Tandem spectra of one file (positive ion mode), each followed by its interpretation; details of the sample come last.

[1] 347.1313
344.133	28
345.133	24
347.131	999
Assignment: Composition C13H24NaO9+; not identified further. A better scan would help confirm this.

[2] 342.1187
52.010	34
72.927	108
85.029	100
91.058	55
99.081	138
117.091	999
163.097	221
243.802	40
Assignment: Formula candidates: C15H20NO8+ (69% of fragment height). Under C15H20NO8+: fragments: 163.097 C7H15O4+, 117.091 C6H13O2+, 99.081 C6H11O+, 85.029 C4H5O2+.

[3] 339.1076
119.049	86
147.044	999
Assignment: [M+H]+ of C16H18O8; best candidate, uncertain: O=C(C=Cc1ccc(O)cc1)OC1CC(O)(C(=O)O)CC(O)C1O.
Fragment ions: 147.044: C9H7O2+ | 119.049: C8H7O+
Chance of each structure for C16H18O8 [M+H]+: 51% O=C(C=Cc1ccc(O)cc1)OC1CC(O)(C(=O)O)CC(O)C1O | 12% 4-P-Coumaroylquinic acid, O=C(C=Cc1ccc(O)cc1)OC1C(O)CC(O)(C(=O)O)CC1O | 37% none of these

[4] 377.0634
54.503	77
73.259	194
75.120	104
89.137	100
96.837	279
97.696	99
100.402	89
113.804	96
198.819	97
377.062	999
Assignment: Composition C16H18KO8+; not identified further. Another ion of the same compound would help confirm this.

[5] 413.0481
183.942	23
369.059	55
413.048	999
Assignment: Likely formula C15H18O11 ([M+K]+, ion C15H18KO11+). Another ion of the same compound would help confirm this.
Fragment ions: 413.048: C15H18KO11+ (precursor) | 369.059: C14H18KO9+

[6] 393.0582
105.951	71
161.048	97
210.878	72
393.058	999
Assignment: Composition C16H18KO9+; not identified further. Another ion of the same compound would help confirm this.

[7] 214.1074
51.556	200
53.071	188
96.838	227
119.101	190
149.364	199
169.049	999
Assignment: Composition C10H16NO4+; not identified further. Much of the strong signal is not assigned to this ion.

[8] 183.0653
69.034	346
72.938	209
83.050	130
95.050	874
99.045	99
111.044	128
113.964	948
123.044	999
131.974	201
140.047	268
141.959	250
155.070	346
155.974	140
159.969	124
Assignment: [M+H]+ of C9H10O4; best candidate, uncertain: Syringaldehyde, COc1cc(C=O)cc(OC)c1O. This spectrum alone may not be enough to confirm it.
Fragment ions: 155.070: C8H11O3+ | 140.047: C7H8O3+• | 123.044: C7H7O2+ | 111.044: C6H7O2+ | 99.045: C5H7O2+ | 95.050: C6H7O+ | 83.050: C5H7O+ | 69.034: C4H5O+
Chance of each structure for C9H10O4 [M+H]+: 56% Syringaldehyde, COc1cc(C=O)cc(OC)c1O | 44% none of these

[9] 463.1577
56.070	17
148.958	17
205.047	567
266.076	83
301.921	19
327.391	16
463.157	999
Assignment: Formula candidates: C21H28NaO10+ (66% of fragment height).

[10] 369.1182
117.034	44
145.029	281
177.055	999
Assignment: [M+H]+ of C17H20O9; probably 3-O-Feruloylquinic acid, COc1cc(C=CC(=O)OC2CC(O)(C(=O)O)CC(O)C2O)ccc1O or a near isomer.
Fragment ions: 177.055: C10H9O3+ | 145.029: C9H5O2+ | 117.034: C8H5O+
Chance of each structure for C17H20O9 [M+H]+: 32% 3-O-Feruloylquinic acid, COc1cc(C=CC(=O)OC2CC(O)(C(=O)O)CC(O)C2O)ccc1O | 27% Methyl chlorogenate, COC(=O)C1(O)CC(O)C(O)C(OC(=O)C=Cc2ccc(O)c(O)c2)C1 | 17% 4-Feruloylquinic acid, COc1cc(C=CC(=O)OC2C(O)CC(O)(C(=O)O)CC2O)ccc1O | 3% COC(=O)C1OCC(OC(=O)C=Cc2ccc(O)c(OC)c2)C(O)C1O | 21% none of these

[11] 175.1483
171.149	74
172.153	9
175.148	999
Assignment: Composition C13H19+; not identified further. A better scan would help confirm this.

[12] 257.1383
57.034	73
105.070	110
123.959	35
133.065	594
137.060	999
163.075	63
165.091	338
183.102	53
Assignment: [M+H]+ of C13H20O5; best candidate, uncertain: 2-[4-(3-Hydroxypropyl)-2-methoxyphenoxy]-1,3-propanediol, COc1cc(CCCO)ccc1OC(CO)CO. Class: Phenol ethers.
Fragment ions: 183.102: C10H15O3+ | 165.091: C10H13O2+ | 163.075: C10H11O2+ | 137.060: C8H9O2+ | 133.065: C9H9O+ | 105.070: C8H9+ | 57.034: C3H5O+
Chance of each structure for C13H20O5 [M+H]+: 65% 2-[4-(3-Hydroxypropyl)-2-methoxyphenoxy]-1,3-propanediol, COc1cc(CCCO)ccc1OC(CO)CO | 35% none of these

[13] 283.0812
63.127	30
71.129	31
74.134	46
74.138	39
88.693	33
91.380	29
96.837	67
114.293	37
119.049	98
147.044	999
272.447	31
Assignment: Composition C13H15O7+; not identified further.
Fragment ions: 147.044: C9H7O2+ | 119.049: C8H7O+

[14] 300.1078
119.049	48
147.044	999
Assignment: Best ion formula, uncertain: C13H18NO7+.
Fragment ions: 147.044: C9H7O2+ | 119.049: C8H7O+

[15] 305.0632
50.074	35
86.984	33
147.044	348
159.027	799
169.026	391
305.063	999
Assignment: Best ion formula, uncertain: C13H14NaO7+.
Fragment ions: 305.063: C13H14NaO7+ (precursor) | 169.026: C9H6NaO2+ | 159.027: C4H8NaO5+ | 147.044: C9H7O2+ | 86.984: C4NaO+

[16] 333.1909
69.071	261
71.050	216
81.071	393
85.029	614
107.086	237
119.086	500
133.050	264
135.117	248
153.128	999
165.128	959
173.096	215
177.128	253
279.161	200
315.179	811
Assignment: Likely formula C16H28O7 ([M+H]+, ion C16H29O7+).
Fragment ions: 177.128: C12H17O+ | 173.096: C12H13O+ | 165.128: C11H17O+ | 153.128: C10H17O+ | 135.117: C10H15+ | 133.050: C5H9O4+ | 119.086: C9H11+ | 107.086: C8H11+ | 85.029: C4H5O2+ | 81.071: C6H9+ | 71.050: C4H7O+ | 69.071: C5H9+

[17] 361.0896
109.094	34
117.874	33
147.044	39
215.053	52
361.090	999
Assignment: Likely formula C16H18O8 ([M+Na]+, ion C16H18NaO8+).
Fragment ions: 361.090: C16H18NaO8+ (precursor) | 215.053: C7H12NaO6+ | 147.044: C9H7O2+
Chance of each structure for C16H18O8 [M+Na]+: 30% O=C(C=Cc1ccc(O)cc1)OC1CC(O)(C(=O)O)CC(O)C1O | 6% 4-P-Coumaroylquinic acid, O=C(C=Cc1ccc(O)cc1)OC1C(O)CC(O)(C(=O)O)CC1O | 64% none of these

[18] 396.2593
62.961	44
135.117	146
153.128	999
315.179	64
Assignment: Likely formula C18H34O8 ([M+NH4]+, ion C18H38NO8+).
Fragment ions: 153.128: C10H17O+ | 135.117: C10H15+

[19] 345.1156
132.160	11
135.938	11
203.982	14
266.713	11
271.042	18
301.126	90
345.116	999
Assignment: Best ion formula, uncertain: C13H22NaO9+.
Fragment ions: 345.116: C13H22NaO9+ (precursor) | 301.126: C12H22NaO7+ | 271.042: C9H12NaO8+

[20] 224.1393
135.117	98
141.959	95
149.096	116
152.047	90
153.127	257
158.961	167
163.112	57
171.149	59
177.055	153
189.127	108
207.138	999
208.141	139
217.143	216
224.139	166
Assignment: Likely formula C11H17N3O2 ([M+H]+, ion C11H18N3O2+). A better scan would help confirm this.
Fragment ions: 224.139: C11H18N3O2+ (precursor) | 207.138: C11H17N3O+• | 189.127: C11H15N3+• | 153.127: C10H17O+ | 149.096: C10H13O+ | 135.117: C10H15+

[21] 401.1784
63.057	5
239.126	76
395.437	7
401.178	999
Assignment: Likely formula C17H30O9 ([M+Na]+, ion C17H30NaO9+).
Fragment ions: 401.178: C17H30NaO9+ (precursor) | 239.126: C11H20NaO4+

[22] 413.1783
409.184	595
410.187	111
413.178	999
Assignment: Composition C18H30NaO9+; not identified further. Another ion of the same compound would help confirm this.

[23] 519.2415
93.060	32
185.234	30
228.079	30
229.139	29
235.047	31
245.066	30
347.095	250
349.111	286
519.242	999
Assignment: Best ion formula, uncertain: C22H40NaO12+.
Fragment ions: 519.242: C22H40NaO12+ (precursor) | 349.111: C12H22NaO10+ | 347.095: C12H20NaO10+ | 245.066: C10H13O7+ | 228.079: C14H12O3+•
Chance of each structure for C22H40O12 [M+Na]+: 9% C=CC(C)(CCC(O)C(C)(C)O)OC1OC(CO)C(O)C(OC2OC(C)C(O)C(O)C2O)C1O | 4% CCCCCCCCCC(=O)OC1(C2(CO)OC(CO)C(O)C2O)OC(CO)C(O)C(O)C1O | 87% none of these

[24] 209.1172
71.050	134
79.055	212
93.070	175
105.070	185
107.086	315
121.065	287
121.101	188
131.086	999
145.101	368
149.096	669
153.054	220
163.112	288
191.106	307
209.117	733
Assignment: Composition C12H17O3+; not identified further.
Fragment ions: 209.117: C12H17O3+ (precursor) | 191.106: C12H15O2+ | 163.112: C11H15O+ | 153.054: C8H9O3+ | 149.096: C10H13O+ | 145.101: C11H13+ | 131.086: C10H11+ | 121.101: C9H13+ | 121.065: C8H9O+ | 107.086: C8H11+ | 105.070: C8H9+ | 93.070: C7H9+ | 79.055: C6H7+ | 71.050: C4H7O+

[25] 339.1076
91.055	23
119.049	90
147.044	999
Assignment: [M+H]+ of C16H18O8; best candidate, uncertain: O=C(C=Cc1ccc(O)cc1)OC1CC(O)(C(=O)O)CC(O)C1O.
Fragment ions: 147.044: C9H7O2+ | 119.049: C8H7O+
Chance of each structure for C16H18O8 [M+H]+: 51% O=C(C=Cc1ccc(O)cc1)OC1CC(O)(C(=O)O)CC(O)C1O | 12% 4-P-Coumaroylquinic acid, O=C(C=Cc1ccc(O)cc1)OC1C(O)CC(O)(C(=O)O)CC1O | 37% none of these

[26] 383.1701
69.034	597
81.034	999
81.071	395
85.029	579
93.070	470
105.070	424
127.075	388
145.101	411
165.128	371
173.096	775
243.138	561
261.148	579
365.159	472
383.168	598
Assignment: By mass alone: 165.128 C11H17O+, 145.101 C11H13+, 105.070 C8H9+, 93.070 C7H9+, 85.029 C4H5O2+, 81.071 C6H9+, 81.034 C5H5O+.

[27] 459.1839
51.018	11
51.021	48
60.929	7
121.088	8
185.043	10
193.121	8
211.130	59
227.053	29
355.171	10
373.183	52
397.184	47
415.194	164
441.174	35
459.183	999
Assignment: Likely formula C19H32O11 ([M+Na]+, ion C19H32NaO11+).
Fragment ions: 459.183: C19H32NaO11+ (precursor) | 441.174: C19H30NaO10+ | 415.194: C18H32NaO9+ | 397.184: C18H30NaO8+ | 227.053: C8H12NaO6+ | 211.130: C10H20NaO3+ | 193.121: C10H18NaO2+ | 185.043: C6H10NaO5+

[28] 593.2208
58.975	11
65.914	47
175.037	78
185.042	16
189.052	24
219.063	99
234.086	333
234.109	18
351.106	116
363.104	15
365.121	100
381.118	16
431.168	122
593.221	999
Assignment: [M+Na]+ of C27H38O13; a weak lead is COc1cc(C(O)C(CO)Oc2c(OC)cc(CCCO)cc2OC)ccc1OC1OC(CO)C(O)C(O)C1O or something close to it. Class: Lignan glycosides.
Fragment ions: 593.221: C27H38NaO13+ (precursor) | 431.168: C21H28NaO8+ | 381.118: C18H21O9+ | 365.121: C16H22NaO8+ | 351.106: C15H20NaO8+ | 234.086: C11H15NaO4+• | 219.063: C10H12NaO4+ | 189.052: C9H10NaO3+ | 185.042: C6H10NaO5+ | 175.037: C8H8NaO3+
Chance of each structure for C27H38O13 [M+Na]+: 43% COc1cc(C(O)C(CO)Oc2c(OC)cc(CCCO)cc2OC)ccc1OC1OC(CO)C(O)C(O)C1O | 57% none of these

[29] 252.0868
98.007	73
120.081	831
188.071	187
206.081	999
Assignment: Likely n-carboxyacetyl-d-phenylalanine, O=C(O)CC(=O)NC(Cc1ccccc1)C(=O)O (C12H13NO5, [M+H]+). Class: Carboxylic acids and derivatives.
Fragment ions: 206.081: C11H12NO3+ | 188.071: C11H10NO2+ | 120.081: C8H10N+ phenylalanine immonium
Chance of each structure for C12H13NO5 [M+H]+: 71% n-carboxyacetyl-d-phenylalanine, O=C(O)CC(=O)NC(Cc1ccccc1)C(=O)O | 29% none of these
